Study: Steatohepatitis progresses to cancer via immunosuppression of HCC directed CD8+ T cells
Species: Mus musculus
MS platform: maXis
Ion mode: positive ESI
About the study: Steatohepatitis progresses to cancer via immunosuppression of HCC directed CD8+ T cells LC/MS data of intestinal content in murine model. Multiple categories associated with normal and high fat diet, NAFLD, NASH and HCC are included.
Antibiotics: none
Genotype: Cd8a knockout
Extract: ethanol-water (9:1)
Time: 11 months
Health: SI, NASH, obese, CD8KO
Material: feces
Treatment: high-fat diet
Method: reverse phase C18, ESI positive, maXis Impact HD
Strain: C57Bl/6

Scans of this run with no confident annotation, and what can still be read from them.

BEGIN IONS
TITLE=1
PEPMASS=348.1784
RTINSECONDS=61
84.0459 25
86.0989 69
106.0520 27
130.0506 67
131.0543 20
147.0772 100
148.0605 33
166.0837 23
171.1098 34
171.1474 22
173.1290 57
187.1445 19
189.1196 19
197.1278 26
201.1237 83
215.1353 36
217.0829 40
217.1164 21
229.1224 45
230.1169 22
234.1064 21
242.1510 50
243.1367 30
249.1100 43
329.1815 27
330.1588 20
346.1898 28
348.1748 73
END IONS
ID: By mass alone: 130.0506 C5H8NO3+.

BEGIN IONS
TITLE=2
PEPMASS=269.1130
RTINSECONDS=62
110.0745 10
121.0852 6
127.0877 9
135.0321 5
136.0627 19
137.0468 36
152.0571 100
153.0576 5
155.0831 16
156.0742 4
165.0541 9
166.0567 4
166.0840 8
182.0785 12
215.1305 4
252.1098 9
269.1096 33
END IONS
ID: Best ion formula, uncertain: C12H17N2O5+. The call may need more than this one scan.

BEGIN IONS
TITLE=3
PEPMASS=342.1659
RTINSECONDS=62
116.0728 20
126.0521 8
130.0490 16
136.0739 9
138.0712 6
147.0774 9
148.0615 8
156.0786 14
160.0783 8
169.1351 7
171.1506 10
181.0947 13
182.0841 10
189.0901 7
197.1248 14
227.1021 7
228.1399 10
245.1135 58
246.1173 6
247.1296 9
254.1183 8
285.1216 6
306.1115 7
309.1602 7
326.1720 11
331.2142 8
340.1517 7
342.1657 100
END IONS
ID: By mass alone: 171.1506 C9H19N2O+, 169.1351 C9H17N2O+.

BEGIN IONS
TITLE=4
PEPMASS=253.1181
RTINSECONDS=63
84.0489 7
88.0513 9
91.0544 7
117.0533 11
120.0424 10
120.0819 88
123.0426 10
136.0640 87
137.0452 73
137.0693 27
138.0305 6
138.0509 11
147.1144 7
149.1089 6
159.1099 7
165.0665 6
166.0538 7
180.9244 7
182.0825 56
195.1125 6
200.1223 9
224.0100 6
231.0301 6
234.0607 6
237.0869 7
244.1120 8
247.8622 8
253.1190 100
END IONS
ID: Best ion formula, uncertain: C12H17N2O4+.
Assigned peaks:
- 91.0544 C7H7+
- 120.0819 C8H10N+
- 136.0640 C7H8N2O+•
- 165.0665 C8H9N2O2+ loss of C4H8O2
- 182.0825 C9H12NO3+ loss of C3H5NO
- 195.1125 C10H15N2O2+ loss of C2H2O2
- 237.0869 C11H13N2O4+ loss of CH4
- 253.1190 C12H17N2O4+ (precursor)

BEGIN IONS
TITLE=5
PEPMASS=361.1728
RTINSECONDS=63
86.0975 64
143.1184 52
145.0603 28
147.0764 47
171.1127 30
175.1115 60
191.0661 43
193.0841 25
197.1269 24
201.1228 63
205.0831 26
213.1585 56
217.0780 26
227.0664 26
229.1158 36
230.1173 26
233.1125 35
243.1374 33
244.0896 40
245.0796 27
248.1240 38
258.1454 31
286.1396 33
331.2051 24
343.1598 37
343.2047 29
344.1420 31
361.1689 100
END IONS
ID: By mass alone: 147.0764 C5H11N2O3+, 86.0975 C5H12N+. Commonly read as 86.0975 (leucine or isoleucine immonium), though other structures fit.

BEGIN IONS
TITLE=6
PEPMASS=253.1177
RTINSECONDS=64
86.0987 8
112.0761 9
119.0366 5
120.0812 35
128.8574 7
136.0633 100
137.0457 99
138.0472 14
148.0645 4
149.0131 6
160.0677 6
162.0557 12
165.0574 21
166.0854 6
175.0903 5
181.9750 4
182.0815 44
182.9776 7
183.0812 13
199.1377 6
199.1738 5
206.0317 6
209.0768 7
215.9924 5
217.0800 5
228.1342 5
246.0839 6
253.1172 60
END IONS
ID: Neutral losses: C3H9NO2 to 162.0557. By mass alone: 120.0812 C8H10N+, 112.0761 C6H10NO+. Commonly read as 120.0812 (phenylalanine immonium), though other structures fit.

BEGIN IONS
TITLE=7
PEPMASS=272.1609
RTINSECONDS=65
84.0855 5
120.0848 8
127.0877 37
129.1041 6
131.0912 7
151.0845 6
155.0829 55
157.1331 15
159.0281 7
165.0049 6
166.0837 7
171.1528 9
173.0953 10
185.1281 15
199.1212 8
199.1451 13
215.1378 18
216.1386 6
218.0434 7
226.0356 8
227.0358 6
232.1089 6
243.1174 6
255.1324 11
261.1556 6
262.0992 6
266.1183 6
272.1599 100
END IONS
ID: Likely formula C12H21N3O4 ([M+H]+, ion C12H22N3O4+).
Assigned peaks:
- 127.0877 C6H11N2O+
- 155.0829 C7H11N2O2+
- 159.0281 C4H5N3O4+•
- 166.0837 C4H12N3O4+
- 173.0953 C10H11N3+•
- 185.1281 C9H17N2O2+ loss of C3H5NO2
- 199.1451 C10H19N2O2+ loss of C2H3NO2
- 272.1599 C12H22N3O4+ (precursor)

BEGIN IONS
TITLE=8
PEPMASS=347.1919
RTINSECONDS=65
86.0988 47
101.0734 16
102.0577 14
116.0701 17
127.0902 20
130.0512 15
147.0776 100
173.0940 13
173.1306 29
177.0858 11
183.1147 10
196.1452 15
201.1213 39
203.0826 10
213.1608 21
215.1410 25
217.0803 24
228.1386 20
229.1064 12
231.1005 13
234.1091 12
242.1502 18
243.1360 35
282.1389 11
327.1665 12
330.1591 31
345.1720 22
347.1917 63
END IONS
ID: Best ion formula, uncertain: C14H27N4O6+. A better scan would help confirm this.
Assigned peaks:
- 130.0512 C5H8NO3+
- 147.0776 C5H11N2O3+
- 196.1452 C10H18N3O+
- 203.0826 C11H11N2O2+
- 213.1608 C11H21N2O2+
- 215.1410 C10H19N2O3+
- 228.1386 C13H16N4+•
- 229.1064 C9H15N3O4+•
- 231.1005 C12H13N3O2+•
- 234.1091 C8H16N3O5+
- 242.1502 C11H20N3O3+
- 243.1360 C11H19N2O4+
- 347.1917 C14H27N4O6+ (precursor)

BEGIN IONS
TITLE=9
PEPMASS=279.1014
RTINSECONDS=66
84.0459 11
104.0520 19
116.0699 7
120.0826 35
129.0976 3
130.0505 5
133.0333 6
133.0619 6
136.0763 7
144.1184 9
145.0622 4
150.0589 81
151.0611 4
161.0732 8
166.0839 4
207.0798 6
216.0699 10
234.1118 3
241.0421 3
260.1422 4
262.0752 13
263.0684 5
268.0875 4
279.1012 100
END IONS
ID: [M+H]+ of C10H18N2O5S; a weak lead is gamma-Glutamylmethionine, CSCCC(NC(=O)CCC(N)C(=O)O)C(=O)O or something close to it. Class: Carboxylic acids and derivatives.
Assigned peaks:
- 130.0505 C5H8NO3+
- 133.0333 C5H9O2S+
- 133.0619 C4H9N2O3+
- 136.0763 C8H10NO+
- 145.0622 C5H9N2O3+
- 150.0589 C5H12NO2S+
- 207.0798 C7H15N2O3S+ loss of C3H4O2
- 216.0699 C9H14NO3S+ loss of CH5NO2
- 262.0752 C10H16NO5S+ loss of NH3
- 279.1012 C10H19N2O5S+ (precursor)
Chance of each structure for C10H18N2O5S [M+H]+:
- 0.45 gamma-Glutamylmethionine, CSCCC(NC(=O)CCC(N)C(=O)O)C(=O)O
- 0.04 CCOC(=O)C(CS)NC(=O)CCC(N)C(=O)O
- 0.51 none of these

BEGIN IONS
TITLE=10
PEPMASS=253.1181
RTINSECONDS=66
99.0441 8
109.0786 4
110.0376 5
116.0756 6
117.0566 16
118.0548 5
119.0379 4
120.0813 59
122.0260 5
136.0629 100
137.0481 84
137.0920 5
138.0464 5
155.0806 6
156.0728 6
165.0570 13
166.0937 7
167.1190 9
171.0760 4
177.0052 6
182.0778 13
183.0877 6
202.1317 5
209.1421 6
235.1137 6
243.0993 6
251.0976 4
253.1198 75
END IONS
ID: Best ion formula, uncertain: C12H17N2O4+. A better scan would help confirm this.
Assigned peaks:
- 99.0441 C5H7O2+
- 120.0813 C8H10N+
- 136.0629 C7H8N2O+•
- 137.0481 C7H7NO2+•
- 137.0920 C4H13N2O3+
- 165.0570 C12H7N+•
- 167.1190 C9H15N2O+ loss of C3H2O3
- 253.1198 C12H17N2O4+ (precursor)
Chance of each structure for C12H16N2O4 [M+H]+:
- 0.10 H-Phe-Ser-OH, NC(Cc1ccccc1)C(=O)NC(CO)C(=O)O
- 0.90 none of these

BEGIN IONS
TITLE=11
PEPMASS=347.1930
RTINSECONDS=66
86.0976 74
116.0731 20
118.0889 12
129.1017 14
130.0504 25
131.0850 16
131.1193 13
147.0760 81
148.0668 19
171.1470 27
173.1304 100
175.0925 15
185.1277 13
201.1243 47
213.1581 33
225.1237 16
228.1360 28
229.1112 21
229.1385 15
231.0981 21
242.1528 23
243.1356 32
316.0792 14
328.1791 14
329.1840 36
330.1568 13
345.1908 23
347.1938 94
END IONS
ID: Best ion formula, uncertain: C14H27N4O6+. A better scan would help confirm this.

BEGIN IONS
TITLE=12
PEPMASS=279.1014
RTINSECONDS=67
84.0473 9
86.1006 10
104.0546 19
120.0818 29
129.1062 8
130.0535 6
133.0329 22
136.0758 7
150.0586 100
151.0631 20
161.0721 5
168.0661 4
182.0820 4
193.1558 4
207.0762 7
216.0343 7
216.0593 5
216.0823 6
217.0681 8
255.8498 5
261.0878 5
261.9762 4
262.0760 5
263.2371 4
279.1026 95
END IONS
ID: [M+H]+ of C10H18N2O5S, probably gamma-Glutamylmethionine, CSCCC(NC(=O)CCC(N)C(=O)O)C(=O)O. Class: Carboxylic acids and derivatives.
Assigned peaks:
- 120.0818 C8H10N+
- 133.0329 C5H9O2S+ from *C(CCSC)C(=O)O
- 136.0758 C8H10NO+
- 150.0586 C5H12NO2S+ from *NC(CCSC)C(=O)O
- 161.0721 C9H9N2O+
- 168.0661 C8H10NO3+
- 182.0820 C9H12NO3+ loss of CH7NO2S
- 207.0762 C10H11N2O3+ loss of H8O2S
- 216.0343 C8H10NO4S+ loss of C2H9NO
- 262.0760 C10H16NO5S+ loss of NH3
- 279.1026 C10H19N2O5S+ (precursor)
Chance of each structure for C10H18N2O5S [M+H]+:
- 0.79 gamma-Glutamylmethionine, CSCCC(NC(=O)CCC(N)C(=O)O)C(=O)O
- 0.21 none of these

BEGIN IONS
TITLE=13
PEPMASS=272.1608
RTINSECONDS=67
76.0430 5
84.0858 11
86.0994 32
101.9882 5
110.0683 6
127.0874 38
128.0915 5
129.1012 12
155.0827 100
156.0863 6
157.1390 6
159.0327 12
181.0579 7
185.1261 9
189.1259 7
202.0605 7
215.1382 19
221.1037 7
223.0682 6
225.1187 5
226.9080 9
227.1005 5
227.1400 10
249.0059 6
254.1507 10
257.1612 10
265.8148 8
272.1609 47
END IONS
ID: Likely formula C12H21N3O4 ([M+H]+, ion C12H22N3O4+).
Assigned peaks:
- 127.0874 C6H11N2O+
- 155.0827 C7H11N2O2+
- 227.1400 C11H19N2O3+ loss of CH3NO
- 254.1507 C12H20N3O3+ loss of H2O
- 272.1609 C12H22N3O4+ (precursor)

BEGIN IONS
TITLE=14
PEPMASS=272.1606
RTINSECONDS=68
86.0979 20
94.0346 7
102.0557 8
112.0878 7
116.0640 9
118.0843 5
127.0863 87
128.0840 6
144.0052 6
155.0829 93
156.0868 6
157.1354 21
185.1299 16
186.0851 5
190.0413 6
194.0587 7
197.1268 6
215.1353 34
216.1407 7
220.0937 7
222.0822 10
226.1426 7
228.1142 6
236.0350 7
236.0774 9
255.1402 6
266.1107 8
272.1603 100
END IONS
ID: [M+H]+ of C12H21N3O4; a weak lead is Gly-Pro-Val, CC(C)C(NC(=O)C1CCCN1C(=O)CN)C(=O)O or something close to it.
Assigned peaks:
- 102.0557 C4H8NO2+
- 112.0878 C5H10N3+
- 127.0863 C6H11N2O+
- 144.0052 C3H2N3O4+
- 155.0829 C7H11N2O2+
- 185.1299 C9H17N2O2+ loss of C3H5NO2
- 272.1603 C12H22N3O4+ (precursor)
Chance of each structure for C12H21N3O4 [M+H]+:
- 0.56 Gly-Pro-Val, CC(C)C(NC(=O)C1CCCN1C(=O)CN)C(=O)O
- 0.44 none of these

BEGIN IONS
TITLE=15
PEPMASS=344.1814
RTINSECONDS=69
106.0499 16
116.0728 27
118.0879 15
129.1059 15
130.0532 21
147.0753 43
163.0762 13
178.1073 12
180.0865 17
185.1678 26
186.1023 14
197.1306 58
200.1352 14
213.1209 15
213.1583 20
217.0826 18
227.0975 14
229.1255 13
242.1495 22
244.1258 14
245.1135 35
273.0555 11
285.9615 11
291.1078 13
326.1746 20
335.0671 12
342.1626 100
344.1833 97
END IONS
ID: Best ion formula, uncertain: C15H26N3O6+. The call may need more than this one scan.

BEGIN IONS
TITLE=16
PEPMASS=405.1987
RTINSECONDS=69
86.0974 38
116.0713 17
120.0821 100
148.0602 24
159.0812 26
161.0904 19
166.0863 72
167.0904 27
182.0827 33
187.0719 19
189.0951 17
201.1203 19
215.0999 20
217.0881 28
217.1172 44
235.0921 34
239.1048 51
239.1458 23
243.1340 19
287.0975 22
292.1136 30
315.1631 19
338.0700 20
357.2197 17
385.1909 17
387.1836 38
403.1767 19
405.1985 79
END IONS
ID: By mass alone: 120.0821 C8H10N+, 116.0713 C5H10NO2+, 86.0974 C5H12N+. Commonly read as 120.0821 (phenylalanine immonium), 86.0974 (leucine or isoleucine immonium), though other structures fit.

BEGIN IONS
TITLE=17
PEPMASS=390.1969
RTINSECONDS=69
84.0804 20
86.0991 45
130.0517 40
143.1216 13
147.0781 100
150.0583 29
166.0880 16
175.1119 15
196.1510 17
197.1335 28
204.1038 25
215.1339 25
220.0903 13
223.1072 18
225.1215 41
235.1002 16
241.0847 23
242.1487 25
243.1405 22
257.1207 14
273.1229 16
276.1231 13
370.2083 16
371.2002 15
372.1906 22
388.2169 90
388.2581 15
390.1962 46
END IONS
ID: By mass alone: 84.0804 C5H10N+. Commonly read as 84.0804 (lysine or pipecolate immonium), though other structures fit.

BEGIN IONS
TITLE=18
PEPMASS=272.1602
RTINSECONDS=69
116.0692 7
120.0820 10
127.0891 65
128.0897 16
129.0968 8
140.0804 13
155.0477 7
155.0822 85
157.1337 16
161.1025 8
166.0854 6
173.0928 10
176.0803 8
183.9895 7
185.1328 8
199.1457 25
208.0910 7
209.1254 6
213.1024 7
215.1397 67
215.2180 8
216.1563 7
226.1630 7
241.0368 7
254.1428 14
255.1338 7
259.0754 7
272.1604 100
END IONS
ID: Best ion formula, uncertain: C12H22N3O4+.
Assigned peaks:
- 120.0820 C8H10N+
- 155.0822 C7H11N2O2+
- 157.1337 C8H17N2O+
- 173.0928 C7H13N2O3+ loss of C5H9NO
- 199.1457 C10H19N2O2+ loss of C2H3NO2
- 215.1397 C10H19N2O3+ loss of C2H3NO
- 255.1338 C12H19N2O4+ loss of NH3
- 272.1604 C12H22N3O4+ (precursor)

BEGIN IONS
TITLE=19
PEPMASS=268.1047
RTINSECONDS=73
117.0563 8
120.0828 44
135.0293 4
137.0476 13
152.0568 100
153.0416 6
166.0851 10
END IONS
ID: Tentatively 2'-Deoxyguanosine, N=c1nc(O)c2ncn(C3CC(O)C(CO)O3)c2[nH]1 (C10H13N5O4, [M+H]+). Class: Purine nucleosides.
Assigned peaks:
- 137.0476 C7H7NO2+•
- 152.0568 C5H6N5O+
- 153.0416 C5H5N4O2+
- 166.0851 C7H10N4O+•
Chance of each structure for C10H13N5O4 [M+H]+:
- 0.55 2'-Deoxyguanosine, N=c1nc(O)c2ncn(C3CC(O)C(CO)O3)c2[nH]1
- 0.04 Nc1nc(=O)c2ncn(C3OC(CO)CC3O)c2[nH]1
- 0.41 none of these
